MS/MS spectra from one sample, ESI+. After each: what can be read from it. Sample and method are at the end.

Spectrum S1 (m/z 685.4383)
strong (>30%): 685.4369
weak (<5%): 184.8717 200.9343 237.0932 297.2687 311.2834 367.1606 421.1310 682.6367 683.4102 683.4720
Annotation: Best ion formula, uncertain: C42H63NaO4P+. Another ion of the same compound would help confirm this. It comes off at 6.8 min.

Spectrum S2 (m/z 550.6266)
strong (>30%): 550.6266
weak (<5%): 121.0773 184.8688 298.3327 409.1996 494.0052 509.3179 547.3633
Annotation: Likely inorganic or metal-containing ion. A better scan would help confirm this. Confidence 0.78. It comes off at 6.9 min.

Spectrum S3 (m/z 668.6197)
strong (>30%): 283.2506 311.2826
medium (5-30%): 200.9333 226.9336 284.2538 309.2674 312.2890 [C19H38NO2+] 313.2819 622.0322 668.6145 [C41H82NO5+ precursor]
Annotation: Best ion formula, uncertain: C41H82NO5+. A better scan would help confirm this. Confidence 0.75. It comes off at 6.5 min.

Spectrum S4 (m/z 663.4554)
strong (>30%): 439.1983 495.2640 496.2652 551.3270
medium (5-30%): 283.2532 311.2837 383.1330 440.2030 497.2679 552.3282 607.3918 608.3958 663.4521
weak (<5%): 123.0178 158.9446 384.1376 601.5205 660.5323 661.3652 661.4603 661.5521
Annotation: Composition C42H64O4P+; not identified further. A better scan would help confirm this. It comes off at 7.0 min.

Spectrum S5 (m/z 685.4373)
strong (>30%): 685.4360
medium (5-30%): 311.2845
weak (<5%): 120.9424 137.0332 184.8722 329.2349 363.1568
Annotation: Best ion formula, uncertain: C42H63NaO4P+. A better scan would help confirm this. It comes off at 6.6 min.

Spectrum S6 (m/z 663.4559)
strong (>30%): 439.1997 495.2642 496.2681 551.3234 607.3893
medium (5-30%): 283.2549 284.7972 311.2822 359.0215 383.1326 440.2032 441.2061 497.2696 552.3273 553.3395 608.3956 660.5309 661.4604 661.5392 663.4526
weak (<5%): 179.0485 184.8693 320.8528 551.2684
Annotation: Composition C42H64O4P+; not identified further. A better scan would help confirm this. It comes off at 6.9 min.

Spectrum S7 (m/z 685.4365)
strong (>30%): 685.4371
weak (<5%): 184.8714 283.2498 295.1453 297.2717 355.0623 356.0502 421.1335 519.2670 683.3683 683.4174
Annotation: Composition C42H63NaO4P+; not identified further. Another ion of the same compound would help confirm this. It comes off at 6.9 min.

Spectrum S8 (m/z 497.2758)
strong (>30%): 497.2766 [C26H34N8NaO+ precursor]
medium (5-30%): 441.2118 [C22H26N8NaO+ (C4H8 lost)] 442.2164
weak (<5%): 385.1535 479.2454
Annotation: Best ion formula, uncertain: C26H34N8NaO+. A better scan would help confirm this. Confidence 0.78. It comes off at 5.7 min.

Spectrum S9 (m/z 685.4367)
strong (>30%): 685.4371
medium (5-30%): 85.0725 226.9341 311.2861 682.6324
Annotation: Best ion formula, uncertain: C42H63NaO4P+. A better scan would help confirm this. It comes off at 6.5 min.

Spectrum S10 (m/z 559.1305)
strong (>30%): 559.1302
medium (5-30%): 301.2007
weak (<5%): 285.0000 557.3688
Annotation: Best ion formula, uncertain: C26H25ClN6NaO3S+. A better scan would help confirm this. It comes off at 6.2 min.

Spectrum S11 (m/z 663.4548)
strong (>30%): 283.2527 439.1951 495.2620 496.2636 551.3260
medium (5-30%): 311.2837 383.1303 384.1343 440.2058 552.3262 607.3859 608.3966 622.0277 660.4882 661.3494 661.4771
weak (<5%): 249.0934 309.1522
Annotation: Tentatively Tris(2,4-di-tert-butylphenyl)phosphate, CC(C)(C)c1ccc(OP(=O)(Oc2ccc(C(C)(C)C)cc2C(C)(C)C)Oc2ccc(C(C)(C)C)cc2C(C)(C)C)c(C(C)(C)C)c1 (C42H63O4P, [M+H]+). It comes off at 6.9 min.

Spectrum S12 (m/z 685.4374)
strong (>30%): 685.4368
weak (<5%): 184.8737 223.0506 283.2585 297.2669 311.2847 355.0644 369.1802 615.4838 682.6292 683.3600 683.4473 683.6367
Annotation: Composition C42H63NaO4P+; not identified further. Another ion of the same compound would help confirm this. It comes off at 6.9 min.

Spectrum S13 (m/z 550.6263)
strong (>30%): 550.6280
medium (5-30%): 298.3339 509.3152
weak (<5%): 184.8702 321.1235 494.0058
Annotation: Likely inorganic or metal-containing ion. A better scan would help confirm this. Confidence 0.78. It comes off at 6.9 min.

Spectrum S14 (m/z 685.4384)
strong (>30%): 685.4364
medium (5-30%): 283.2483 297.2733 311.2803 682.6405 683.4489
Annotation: Best ion formula, uncertain: C42H63NaO4P+. Another ion of the same compound would help confirm this. It comes off at 6.5 min.

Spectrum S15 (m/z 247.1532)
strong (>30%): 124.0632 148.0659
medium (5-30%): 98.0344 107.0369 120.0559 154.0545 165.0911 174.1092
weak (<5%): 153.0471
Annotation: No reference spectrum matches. Formula: undetermined. It comes off at 5.9 min.

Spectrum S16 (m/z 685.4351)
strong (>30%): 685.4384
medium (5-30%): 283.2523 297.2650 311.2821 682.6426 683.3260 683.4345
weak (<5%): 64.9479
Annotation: Best ion formula, uncertain: C42H63NaO4P+. A better scan would help confirm this. It comes off at 6.5 min.

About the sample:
Source given for the study: Skin microbe isolates
Acquired on: impact HD
Material: culture extract of skin isolate
Medium: TSB
Extract: SPE HLB, 100% MeOH elution
Setting: human skin isolate
Dataset: Human Skin Microbiome Isolates
